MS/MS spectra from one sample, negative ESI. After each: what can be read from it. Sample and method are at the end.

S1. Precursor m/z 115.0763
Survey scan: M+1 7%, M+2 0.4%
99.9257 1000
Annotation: Tentative composition C6H11O2-. Some main peaks are unassigned, so the spectrum may be mixed. Retention 21.9 min. CE 40.

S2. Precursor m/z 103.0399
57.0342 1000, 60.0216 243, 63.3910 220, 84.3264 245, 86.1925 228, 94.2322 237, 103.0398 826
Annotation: The ion is C4H7O3-. This scan alone may not settle the call. Retention 21.8 min. CE 40.
Peak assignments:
  m/z 57.0342 C3H5O-
  m/z 103.0398 precursor

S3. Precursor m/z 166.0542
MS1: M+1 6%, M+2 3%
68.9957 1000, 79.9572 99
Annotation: Tentative composition C5H12NO3S-. This scan alone may not settle the call. Some main peaks are unassigned, so the spectrum may be mixed. Retention 21.8 min. CE 40.

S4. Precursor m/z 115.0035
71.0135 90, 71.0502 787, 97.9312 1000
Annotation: The ion is C4H3O4-. The spectrum may be mixed. Retention 21.8 min. CE 40.

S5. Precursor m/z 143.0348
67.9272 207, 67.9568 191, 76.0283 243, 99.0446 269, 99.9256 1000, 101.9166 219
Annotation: The ion is C6H7O4-. The spectrum may be mixed. Retention 21.9 min. CE 40.

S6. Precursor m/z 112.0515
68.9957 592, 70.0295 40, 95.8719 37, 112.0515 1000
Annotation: Ion C4H6N3O-, likely [M-H]- of C4H7N3O; structure open. Retention 21.8 min. CE 40.

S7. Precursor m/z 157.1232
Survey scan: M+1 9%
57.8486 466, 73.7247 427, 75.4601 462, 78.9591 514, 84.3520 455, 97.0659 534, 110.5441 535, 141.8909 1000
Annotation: Ion C9H17O2-, likely [M-H]- of C9H18O2; structure open. Some main peaks are unassigned, so the spectrum may be mixed. Retention 21.8 min. CE 40.

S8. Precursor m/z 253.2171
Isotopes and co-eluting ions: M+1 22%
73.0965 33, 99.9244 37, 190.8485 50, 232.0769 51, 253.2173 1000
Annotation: The ion is C16H29O2-. Retention 21.8 min. CE 40.

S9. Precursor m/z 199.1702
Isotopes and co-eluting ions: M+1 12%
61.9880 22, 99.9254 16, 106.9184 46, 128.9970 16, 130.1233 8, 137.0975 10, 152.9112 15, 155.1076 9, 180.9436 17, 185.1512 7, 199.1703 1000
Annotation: The ion is C12H23O2-. Retention 21.9 min. CE 40.

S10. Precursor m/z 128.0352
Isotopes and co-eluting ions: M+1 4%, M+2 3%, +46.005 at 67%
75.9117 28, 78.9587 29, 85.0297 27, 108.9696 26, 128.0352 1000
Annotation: The ion is C5H6NO3-. Retention 21.9 min. CE 40.

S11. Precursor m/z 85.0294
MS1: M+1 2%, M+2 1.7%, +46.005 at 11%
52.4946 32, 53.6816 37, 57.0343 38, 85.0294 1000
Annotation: The ion is C4H5O2-. This scan alone may not settle the call. Retention 21.8 min. CE 40.

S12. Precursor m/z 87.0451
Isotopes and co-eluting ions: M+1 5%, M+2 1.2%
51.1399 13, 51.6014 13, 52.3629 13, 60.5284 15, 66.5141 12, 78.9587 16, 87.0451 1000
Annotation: The ion is C4H7O2-. Another ion of the same compound would help confirm this. Retention 21.8 min. CE 40.

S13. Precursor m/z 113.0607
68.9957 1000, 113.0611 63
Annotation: Ion C6H9O2-, likely [M-H]- of C6H10O2; structure open. Some main peaks are unassigned, so the spectrum may be mixed. The spectrum may be mixed. Retention 21.8 min. CE 40.

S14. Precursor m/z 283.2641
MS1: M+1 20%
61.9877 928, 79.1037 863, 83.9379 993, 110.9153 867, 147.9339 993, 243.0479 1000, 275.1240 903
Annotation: Tentative composition C18H35O2-. Some main peaks are unassigned, so the spectrum may be mixed. Retention 21.9 min. CE 40.

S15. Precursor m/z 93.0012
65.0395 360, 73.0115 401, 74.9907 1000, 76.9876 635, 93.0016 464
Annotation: Tentative composition C2H5O2S-. Another ion of the same compound would help confirm this. The spectrum may be mixed. Retention 21.8 min. CE 40.

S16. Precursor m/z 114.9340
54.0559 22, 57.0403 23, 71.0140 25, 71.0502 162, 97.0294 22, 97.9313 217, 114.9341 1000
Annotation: No confident match or formula. The spectrum may be mixed. Retention 21.9 min. CE 40.

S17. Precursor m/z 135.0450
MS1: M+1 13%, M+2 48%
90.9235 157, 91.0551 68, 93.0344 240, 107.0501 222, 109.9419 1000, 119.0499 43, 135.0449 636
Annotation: Ion C8H7O2-, likely [M-H]- of C8H8O2; structure open. Retention 21.8 min. CE 40.

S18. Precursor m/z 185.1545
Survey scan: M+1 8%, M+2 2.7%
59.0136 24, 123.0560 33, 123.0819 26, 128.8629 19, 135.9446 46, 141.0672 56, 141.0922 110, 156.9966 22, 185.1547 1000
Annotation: Ion C11H21O2-, likely [M-H]- of C11H22O2; structure open. Retention 21.8 min. CE 40.

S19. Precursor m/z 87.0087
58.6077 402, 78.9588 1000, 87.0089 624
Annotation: The ion is C3H3O3-. Another ion of the same compound would help confirm this. The spectrum may be mixed. Retention 21.9 min. CE 40.

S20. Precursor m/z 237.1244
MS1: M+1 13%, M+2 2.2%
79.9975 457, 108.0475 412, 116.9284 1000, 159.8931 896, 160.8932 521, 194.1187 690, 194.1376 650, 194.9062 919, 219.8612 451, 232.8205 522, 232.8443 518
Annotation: Ion C12H17N2O3-, likely [M-H]- of C12H18N2O3; structure open. Some main peaks are unassigned, so the spectrum may be mixed. Retention 21.9 min. CE 40.

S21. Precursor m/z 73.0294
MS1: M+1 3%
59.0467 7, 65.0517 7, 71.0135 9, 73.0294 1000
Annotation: Ion C3H5O2-, likely [M-H]- of C3H6O2; structure open. Retention 21.9 min. CE 40.

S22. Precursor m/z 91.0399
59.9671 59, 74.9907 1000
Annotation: The ion is C3H7O3-. Another ion of the same compound would help confirm this. Some main peaks are unassigned, so the spectrum may be mixed. The spectrum may be mixed. Retention 21.9 min. CE 40.

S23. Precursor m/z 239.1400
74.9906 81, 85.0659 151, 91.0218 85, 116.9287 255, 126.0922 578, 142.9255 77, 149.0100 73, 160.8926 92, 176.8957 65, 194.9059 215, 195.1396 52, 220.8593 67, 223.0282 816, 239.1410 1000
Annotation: No confident match or formula. The spectrum may be mixed. Retention 21.9 min. CE 40.

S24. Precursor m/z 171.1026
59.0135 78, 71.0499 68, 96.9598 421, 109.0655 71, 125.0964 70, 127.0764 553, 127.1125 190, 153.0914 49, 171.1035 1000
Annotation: Tentative composition C9H15O3-. The spectrum may be mixed. Retention 21.8 min. CE 40.
Peak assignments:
  m/z 59.0135 C2H3O2-
  m/z 71.0499 C4H7O-
  m/z 109.0655 C7H9O-
  m/z 125.0964 C8H13O-
  m/z 127.0764 C7H11O2-
  m/z 127.1125 C8H15O-
  m/z 153.0914 C9H13O2-
  m/z 171.1035 precursor

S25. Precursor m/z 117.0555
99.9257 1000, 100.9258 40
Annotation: Tentative composition C5H9O3-. Another ion of the same compound would help confirm this. The spectrum may be mixed. Retention 21.9 min. CE 40.

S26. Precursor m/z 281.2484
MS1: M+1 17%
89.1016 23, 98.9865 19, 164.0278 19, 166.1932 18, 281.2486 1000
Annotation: The ion is C18H33O2-. Retention 21.8 min. CE 40.

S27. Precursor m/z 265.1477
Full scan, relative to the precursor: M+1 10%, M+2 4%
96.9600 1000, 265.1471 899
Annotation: [M-H]- of C12H26O4S; probably Dodecyl sulfate, CCCCCCCCCCCCOS(=O)(=O)O or a near isomer. Class: Organic sulfuric acids and derivatives. Retention 21.8 min. CE 40.
Chance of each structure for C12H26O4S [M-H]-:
  Dodecyl sulfate, CCCCCCCCCCCCOS(=O)(=O)O, p=44%
  not listed, p=56%
Peak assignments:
  m/z 96.9600 HO4S-
  m/z 265.1471 precursor

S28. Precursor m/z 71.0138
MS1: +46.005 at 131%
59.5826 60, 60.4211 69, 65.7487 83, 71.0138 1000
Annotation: Tentative composition C3H3O2-. Another ion of the same compound would help confirm this. Retention 21.9 min. CE 40.

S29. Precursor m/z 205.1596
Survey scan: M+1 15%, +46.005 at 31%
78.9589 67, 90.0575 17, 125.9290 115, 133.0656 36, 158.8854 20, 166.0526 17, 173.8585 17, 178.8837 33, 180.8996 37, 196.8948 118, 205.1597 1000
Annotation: Tentative composition C14H21O-. This spectrum alone may not be enough to confirm it. Retention 21.8 min. CE 40.

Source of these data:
Mass spectrometer: Thermo Q Exactive HF-X Orbitrap
Preparation in this study: Tissue (10 mg) extracted in 80% methanol with heavy-labelled internal standards; HILIC ZIC-pHILIC pH 9; Q Exactive HF-X, positive/negative polarity switching, full MS; pooled QC injected regularly.
Method: data-dependent MS/MS, negative mode
Run type: pooled QC
Run details: chromatography: HILIC; SeQuant ZIC- pHILIC (150 x 2.1mm,5um); material: Brain
Project: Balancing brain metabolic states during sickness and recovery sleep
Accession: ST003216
